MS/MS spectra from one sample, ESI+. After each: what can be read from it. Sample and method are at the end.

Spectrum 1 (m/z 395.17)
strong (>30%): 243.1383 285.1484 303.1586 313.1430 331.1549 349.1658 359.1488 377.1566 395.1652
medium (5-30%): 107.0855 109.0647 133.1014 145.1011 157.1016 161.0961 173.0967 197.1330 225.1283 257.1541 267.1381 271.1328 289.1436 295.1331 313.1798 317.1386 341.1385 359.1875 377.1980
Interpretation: By mass alone: 109.0647 C7H9O+, 107.0855 C8H11+. Eluted at 363 s.

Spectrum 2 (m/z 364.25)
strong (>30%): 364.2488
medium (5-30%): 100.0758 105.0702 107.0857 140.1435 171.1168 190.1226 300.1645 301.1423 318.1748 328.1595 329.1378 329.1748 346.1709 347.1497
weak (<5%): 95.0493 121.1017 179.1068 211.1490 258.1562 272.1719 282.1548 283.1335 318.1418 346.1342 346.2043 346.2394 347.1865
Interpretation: By mass alone: 171.1168 C13H15+, 140.1435 C9H18N+, 121.1017 C9H13+, 107.0857 C8H11+, 105.0702 C8H9+, 100.0758 C5H10NO+, 95.0493 C6H7O+. Eluted at 364 s.

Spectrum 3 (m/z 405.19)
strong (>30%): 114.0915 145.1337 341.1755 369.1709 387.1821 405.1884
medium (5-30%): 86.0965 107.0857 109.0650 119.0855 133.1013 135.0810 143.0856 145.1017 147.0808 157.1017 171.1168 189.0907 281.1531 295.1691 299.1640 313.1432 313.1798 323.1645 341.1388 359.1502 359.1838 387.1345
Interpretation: By mass alone: 171.1168 C13H15+, 145.1337 C7H17N2O+, 143.0856 C11H11+, 135.0810 C9H11O+, 119.0855 C9H11+, 114.0915 C6H12NO+, 109.0650 C7H9O+, 107.0857 C8H11+, 86.0965 C5H12N+. Eluted at 369 s.

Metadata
Source given for the study: environmental samples
Instrument: Q Exactive
Study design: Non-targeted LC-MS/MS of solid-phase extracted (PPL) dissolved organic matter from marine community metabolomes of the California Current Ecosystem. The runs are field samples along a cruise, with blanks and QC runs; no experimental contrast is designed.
This injection: method: C18 reverse phase, positive ESI, Q Exactive; extract: PPL solid-phase extraction, methanol elution; material: seawater dissolved organic matter; latitude and longitude as deposited: 34.85 N, 121.51 W
Dataset: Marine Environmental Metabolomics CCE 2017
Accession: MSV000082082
